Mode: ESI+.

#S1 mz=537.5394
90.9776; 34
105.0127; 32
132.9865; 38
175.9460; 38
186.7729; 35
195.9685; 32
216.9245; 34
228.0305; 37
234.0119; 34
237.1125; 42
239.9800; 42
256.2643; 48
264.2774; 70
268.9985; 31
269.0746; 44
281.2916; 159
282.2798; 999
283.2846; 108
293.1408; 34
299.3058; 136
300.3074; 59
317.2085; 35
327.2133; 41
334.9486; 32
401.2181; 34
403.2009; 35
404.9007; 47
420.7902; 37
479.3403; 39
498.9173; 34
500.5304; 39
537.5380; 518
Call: [M+H]+ of C34H68N2O2; a weak lead is N-[2-(hexadecanoylamino)ethyl]hexadecanamide, CCCCCCCCCCCCCCCC(=O)NCCNC(=O)CCCCCCCCCCCCCCC or something close to it. A better scan would help confirm this. Confidence 0.53. Retention time: 10.3 min.
Possible structures for C34H68N2O2 [M+H]+ (probability): N-[2-(hexadecanoylamino)ethyl]hexadecanamide, CCCCCCCCCCCCCCCC(=O)NCCNC(=O)CCCCCCCCCCCCCCC (53%) | not listed (47%)
Peak formulas, by exact mass: 537.5380 = precursor | 299.3058 = C18H39N2O+ | 282.2798 = C18H36NO+ | 256.2643 = C16H34NO+

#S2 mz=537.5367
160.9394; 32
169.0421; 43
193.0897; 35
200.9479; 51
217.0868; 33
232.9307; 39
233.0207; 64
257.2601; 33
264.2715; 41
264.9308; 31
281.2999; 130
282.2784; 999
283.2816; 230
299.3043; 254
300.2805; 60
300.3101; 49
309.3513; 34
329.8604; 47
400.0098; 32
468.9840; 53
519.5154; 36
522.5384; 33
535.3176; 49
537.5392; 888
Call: [M+H]+ of C34H68N2O2; a weak lead is N-[2-(hexadecanoylamino)ethyl]hexadecanamide, CCCCCCCCCCCCCCCC(=O)NCCNC(=O)CCCCCCCCCCCCCCC or something close to it. A better scan would help confirm this. Confidence 0.70. Retention time: 10.4 min.
Possible structures for C34H68N2O2 [M+H]+ (probability): N-[2-(hexadecanoylamino)ethyl]hexadecanamide, CCCCCCCCCCCCCCCC(=O)NCCNC(=O)CCCCCCCCCCCCCCC (70%) | not listed (30%)
Peak formulas, by exact mass: 537.5392 = precursor | 299.3043 = C18H39N2O+ | 282.2784 = C18H36NO+

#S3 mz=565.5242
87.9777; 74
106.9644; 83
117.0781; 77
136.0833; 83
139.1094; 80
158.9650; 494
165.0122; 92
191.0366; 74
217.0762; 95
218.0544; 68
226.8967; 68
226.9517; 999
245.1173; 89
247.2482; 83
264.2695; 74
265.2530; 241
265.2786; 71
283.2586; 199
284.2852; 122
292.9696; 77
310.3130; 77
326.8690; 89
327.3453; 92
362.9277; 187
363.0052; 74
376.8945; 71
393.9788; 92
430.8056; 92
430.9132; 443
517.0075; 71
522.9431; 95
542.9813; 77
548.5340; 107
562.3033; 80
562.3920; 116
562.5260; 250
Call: Tentative composition C36H69O4+. A better scan would help confirm this. Some main peaks are unassigned, so the spectrum may be mixed. Retention time: 10.4 min.

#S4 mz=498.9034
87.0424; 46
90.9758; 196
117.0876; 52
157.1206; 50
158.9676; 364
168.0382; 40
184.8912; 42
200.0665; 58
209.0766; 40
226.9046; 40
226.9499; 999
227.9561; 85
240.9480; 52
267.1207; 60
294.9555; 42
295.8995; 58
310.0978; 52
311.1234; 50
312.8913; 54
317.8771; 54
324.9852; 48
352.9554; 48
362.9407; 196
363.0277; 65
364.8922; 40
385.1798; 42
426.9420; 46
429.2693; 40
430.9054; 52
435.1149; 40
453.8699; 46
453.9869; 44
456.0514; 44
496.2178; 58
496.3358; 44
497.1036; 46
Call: Tentative composition C19H17Br2O2S2+. Confidence 0.57. Retention time: 10.4 min.
Possible structures for C19H16Br2O2S2 [M+H]+ (probability): Cc1ccc2c(c1)S(Br)(OC(=O)S1(Br)C=Cc3ccc(C)cc31)C=C2 (20%) | not listed (80%)
Peak formulas, by exact mass: 352.9554 = C15H15Br2+ | 324.9852 = C17H10BrO2+ | 312.8913 = C8H11Br2OS+

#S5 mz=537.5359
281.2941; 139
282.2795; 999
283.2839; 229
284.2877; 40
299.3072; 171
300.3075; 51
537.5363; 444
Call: [M+H]+ of C34H68N2O2; a weak lead is N-[2-(hexadecanoylamino)ethyl]hexadecanamide, CCCCCCCCCCCCCCCC(=O)NCCNC(=O)CCCCCCCCCCCCCCC or something close to it. A better scan would help confirm this. Confidence 0.70. Retention time: 10.4 min.
Possible structures for C34H68N2O2 [M+H]+ (probability): N-[2-(hexadecanoylamino)ethyl]hexadecanamide, CCCCCCCCCCCCCCCC(=O)NCCNC(=O)CCCCCCCCCCCCCCC (70%) | not listed (30%)
Peak formulas, by exact mass: 537.5363 = precursor | 299.3072 = C18H39N2O+ | 282.2795 = C18H36NO+ | 281.2941 = C18H37N2+

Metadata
Sample origin: Homo sapiens
Instrument: impact
Study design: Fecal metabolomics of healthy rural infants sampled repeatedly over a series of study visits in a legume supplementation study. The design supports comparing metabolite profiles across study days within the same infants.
Sample metadata: material: feces; time: day 6; extract: ethanol-water (9:1); method: C18 reverse phase, ESI positive, Maxis Impact HD; clinical group: healthy
Data set: Malawi Legume Study
